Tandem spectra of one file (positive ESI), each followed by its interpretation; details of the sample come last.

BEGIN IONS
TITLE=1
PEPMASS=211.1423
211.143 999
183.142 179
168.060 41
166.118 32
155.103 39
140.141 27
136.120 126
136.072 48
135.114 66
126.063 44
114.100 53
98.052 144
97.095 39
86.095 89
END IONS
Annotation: Ion formula C11H19N2O2+; adduct and structure open. A better scan would help confirm this. Eluted at 9.2 min.

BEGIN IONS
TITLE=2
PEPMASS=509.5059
509.504 925 precursor
507.338 66
489.792 49
328.345 45
327.336 70 C20H43N2O+
300.297 80
299.307 312 C18H39N2O+
283.286 163
282.278 875 C18H36NO+
281.295 178 C18H37N2+
272.280 95
271.272 376 C16H35N2O+
260.819 58
255.251 369
254.245 999 C16H32NO+
253.264 178 C16H33N2+
238.128 58
225.235 68
184.882 49
141.062 45
140.136 52
122.090 49
END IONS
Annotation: Likely N-[2-(tetradecanoylamino)ethyl]hexadecanamide, CCCCCCCCCCCCCCCC(=O)NCCNC(=O)CCCCCCCCCCCCC or a close isomer (C32H64N2O2, [M+H]+). Class: Fatty Acyls. Confidence 0.75. Eluted at 9.3 min.
Structure candidates for C32H64N2O2 [M+H]+, most likely first: N-[2-(tetradecanoylamino)ethyl]hexadecanamide, CCCCCCCCCCCCCCCC(=O)NCCNC(=O)CCCCCCCCCCCCC, p=75%; something else, p=25%

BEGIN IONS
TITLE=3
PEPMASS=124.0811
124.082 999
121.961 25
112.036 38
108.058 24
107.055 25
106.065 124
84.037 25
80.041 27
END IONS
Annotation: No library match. No confident formula. Neutral losses: NH3 to 107.055. Eluted at 9.2 min.

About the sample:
Study organism: Homo sapiens
Mass spectrometer: maXis
Preparation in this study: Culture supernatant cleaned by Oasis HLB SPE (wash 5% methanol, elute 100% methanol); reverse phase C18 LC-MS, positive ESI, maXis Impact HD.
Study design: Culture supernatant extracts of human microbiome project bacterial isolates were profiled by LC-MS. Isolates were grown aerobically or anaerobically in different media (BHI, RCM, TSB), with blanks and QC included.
Setting: aerobic
Method: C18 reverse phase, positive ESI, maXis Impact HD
Medium: tryptic soy broth
Extract: SPE, 100% methanol elution
Material: culture supernatant
Strain: Lactobacillus jensenii JV-V16
Data set: HMP cultures full set
Keywords: bacteria, cultures, gut
Repository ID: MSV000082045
